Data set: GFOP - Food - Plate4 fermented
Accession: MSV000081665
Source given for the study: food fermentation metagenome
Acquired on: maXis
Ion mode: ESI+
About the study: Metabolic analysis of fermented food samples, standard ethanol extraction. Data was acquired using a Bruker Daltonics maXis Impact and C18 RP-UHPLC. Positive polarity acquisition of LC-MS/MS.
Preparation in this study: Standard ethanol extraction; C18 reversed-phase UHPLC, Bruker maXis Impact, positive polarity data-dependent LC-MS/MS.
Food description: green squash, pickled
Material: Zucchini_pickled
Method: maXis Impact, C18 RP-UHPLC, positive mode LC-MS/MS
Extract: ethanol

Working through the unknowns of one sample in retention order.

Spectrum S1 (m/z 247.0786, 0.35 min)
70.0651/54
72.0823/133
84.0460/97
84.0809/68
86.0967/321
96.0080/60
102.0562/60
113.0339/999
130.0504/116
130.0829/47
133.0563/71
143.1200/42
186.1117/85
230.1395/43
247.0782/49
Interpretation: Low-mass fragments fit 113.0339 C4H5N2O2+, 96.0080 C4H2NO2+, 84.0809 C5H10N+.

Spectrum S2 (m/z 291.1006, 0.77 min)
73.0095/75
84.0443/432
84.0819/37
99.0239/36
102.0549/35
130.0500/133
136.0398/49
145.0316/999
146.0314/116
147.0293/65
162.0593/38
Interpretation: [M+H]+ of C11H18N2O5S; best candidate, uncertain: CC=CSCC(NC(=O)CCC(N)C(=O)O)C(=O)O. Likely class: Carboxylic acids and derivatives. (p = 0.63).
Possible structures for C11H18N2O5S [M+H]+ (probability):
0.63 CC=CSCC(NC(=O)CCC(N)C(=O)O)C(=O)O
0.37 something else

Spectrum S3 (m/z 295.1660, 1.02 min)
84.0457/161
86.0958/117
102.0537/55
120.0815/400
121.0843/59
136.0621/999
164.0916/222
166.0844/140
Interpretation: C15H23N2O4+; most likely C15H22N2O4 as [M+H]+. No structure assigned. (p = 0.79).
Possible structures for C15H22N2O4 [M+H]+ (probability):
0.12 H-Leu-Tyr-OH, CC(C)CC(N)C(=O)NC(Cc1ccc(O)cc1)C(=O)O
0.03 Ile-Tyr, CCC(C)C(N)C(=O)NC(Cc1ccc(O)cc1)C(=O)O
0.85 something else

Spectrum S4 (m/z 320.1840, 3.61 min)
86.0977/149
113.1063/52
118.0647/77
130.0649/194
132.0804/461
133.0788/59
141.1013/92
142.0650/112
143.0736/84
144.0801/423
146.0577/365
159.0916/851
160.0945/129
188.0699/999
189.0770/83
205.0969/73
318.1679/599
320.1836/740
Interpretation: Low-mass fragments fit 159.0916 C10H11N2+, 144.0801 C10H10N+, 132.0804 C9H10N+. Commonly read as 159.0916 (tryptophan immonium), though other structures fit.

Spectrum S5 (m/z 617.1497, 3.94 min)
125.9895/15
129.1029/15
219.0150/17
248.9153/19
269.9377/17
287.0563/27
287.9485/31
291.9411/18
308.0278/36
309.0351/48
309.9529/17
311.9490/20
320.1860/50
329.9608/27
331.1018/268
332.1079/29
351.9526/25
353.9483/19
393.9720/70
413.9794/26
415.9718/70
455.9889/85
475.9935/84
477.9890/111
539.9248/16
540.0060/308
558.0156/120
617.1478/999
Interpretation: Main product ions: 331.1018 C14H19O9+, 309.0351 C15H10NaO6+, 287.0563 C15H11O6+. Ion formula C27H30NaO15+; adduct and structure open.

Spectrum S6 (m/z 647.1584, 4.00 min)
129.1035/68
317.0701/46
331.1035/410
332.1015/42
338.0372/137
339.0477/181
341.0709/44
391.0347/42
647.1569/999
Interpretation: Tentative formulas, best first: C28H32NaO16+ (score 0.69, explains 90%). Top candidate: [M+Na]+ of C28H32O16. Assuming C28H32NaO16+: fragments: 341.0709 C11H17O12+, 331.1035 C14H19O9+, 317.0701 C9H17O12+.

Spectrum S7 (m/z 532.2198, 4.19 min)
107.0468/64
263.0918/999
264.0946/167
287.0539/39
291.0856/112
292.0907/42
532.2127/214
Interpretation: C27H34NO10+; most likely C27H30O10 as [M+NH4]+. No structure assigned. (p = 0.70).
Possible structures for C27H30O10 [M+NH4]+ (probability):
0.10 CCOC(=O)C=Cc1cc(OC)c(OC(=O)C=Cc2cc(OC)c(OC(=O)CC)c(OC)c2)c(OC)c1 (in silico)
0.90 something else

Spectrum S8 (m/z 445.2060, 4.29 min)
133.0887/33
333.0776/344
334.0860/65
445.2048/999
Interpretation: Tentatively 1-Octen-3-yl primeveroside, C=CC(CCCCC)OC1OC(COC2OCC(O)C(O)C2O)C(O)C(O)C1O or a related isomer (C19H34O10, [M+Na]+). This scan alone may not settle the call. (p = 0.57).
Possible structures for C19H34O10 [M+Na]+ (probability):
0.27 1-Octen-3-yl primeveroside, C=CC(CCCCC)OC1OC(COC2OCC(O)C(O)C2O)C(O)C(O)C1O
0.73 something else

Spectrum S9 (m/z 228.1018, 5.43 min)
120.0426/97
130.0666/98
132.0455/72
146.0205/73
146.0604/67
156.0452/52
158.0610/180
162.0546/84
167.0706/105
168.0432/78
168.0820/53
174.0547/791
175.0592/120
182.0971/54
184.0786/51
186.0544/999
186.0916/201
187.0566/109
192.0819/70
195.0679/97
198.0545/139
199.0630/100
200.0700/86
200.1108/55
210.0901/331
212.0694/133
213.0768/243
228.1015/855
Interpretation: Precursor loses H2O to 210.0901, C2H2O to 186.0916, C3H6 to 186.0544. [M+H]+ of C14H13NO2, probably 2,2-dimethyl-4aH-pyrano[3,2-c]quinolin-5-one, CC1(C)C=CC2C(=O)N=c3ccccc3=C2O1. Likely class: Quinolines and derivatives. (p = 0.72).
Possible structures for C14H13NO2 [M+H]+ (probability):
0.72 2,2-dimethyl-4aH-pyrano[3,2-c]quinolin-5-one, CC1(C)C=CC2C(=O)N=c3ccccc3=C2O1
0.28 something else

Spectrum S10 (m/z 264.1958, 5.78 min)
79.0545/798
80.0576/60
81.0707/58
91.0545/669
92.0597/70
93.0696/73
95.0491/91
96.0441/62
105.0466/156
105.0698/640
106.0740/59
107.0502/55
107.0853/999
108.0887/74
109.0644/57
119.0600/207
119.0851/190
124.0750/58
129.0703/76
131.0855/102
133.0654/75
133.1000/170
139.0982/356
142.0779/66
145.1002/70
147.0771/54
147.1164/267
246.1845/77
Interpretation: Peaks explained: 107.0853 C8H11+, 105.0698 C8H9+, 91.0545 C7H7+, 79.0545 C6H7+. Tentatively Hydroxy-alpha-sanshool, CC=CC=CC=CCCC=CC(=O)NCC(C)(C)O or a related isomer (C16H25NO2, [M+H]+). (p = 0.58).
Possible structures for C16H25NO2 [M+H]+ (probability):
0.58 Hydroxy-alpha-sanshool, CC=CC=CC=CCCC=CC(=O)NCC(C)(C)O
0.42 something else

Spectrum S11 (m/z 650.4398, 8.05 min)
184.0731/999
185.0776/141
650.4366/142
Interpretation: Tentatively the lipid PC 25:1;O (C33H64NO9P, [M+H]+). (p = 0.68)

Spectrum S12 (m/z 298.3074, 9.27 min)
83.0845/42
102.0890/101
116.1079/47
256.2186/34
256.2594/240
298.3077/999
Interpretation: Precursor loses C3H6 to 256.2594. Low-mass fragments fit 83.0845 C6H11+.

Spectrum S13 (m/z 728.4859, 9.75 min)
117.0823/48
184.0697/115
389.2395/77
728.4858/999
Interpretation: Ion formula probably C39H71NO9P+. Likely class: Glycerophospholipids. (p = 0.78)

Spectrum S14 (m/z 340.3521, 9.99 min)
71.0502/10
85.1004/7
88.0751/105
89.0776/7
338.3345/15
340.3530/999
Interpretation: Low-mass fragments fit 88.0751 C4H10NO+, 85.1004 C6H13+.

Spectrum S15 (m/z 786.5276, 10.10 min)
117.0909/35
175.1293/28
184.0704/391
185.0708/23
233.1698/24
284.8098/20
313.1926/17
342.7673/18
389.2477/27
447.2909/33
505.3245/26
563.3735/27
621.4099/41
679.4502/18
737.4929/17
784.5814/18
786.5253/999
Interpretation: Ion formula C42H77NO10P+; adduct and structure open. This scan alone may not settle the call.

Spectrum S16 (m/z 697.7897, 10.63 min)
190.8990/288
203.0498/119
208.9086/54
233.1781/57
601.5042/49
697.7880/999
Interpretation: Reads as inorganic or metal-containing ion. (p = 0.65)
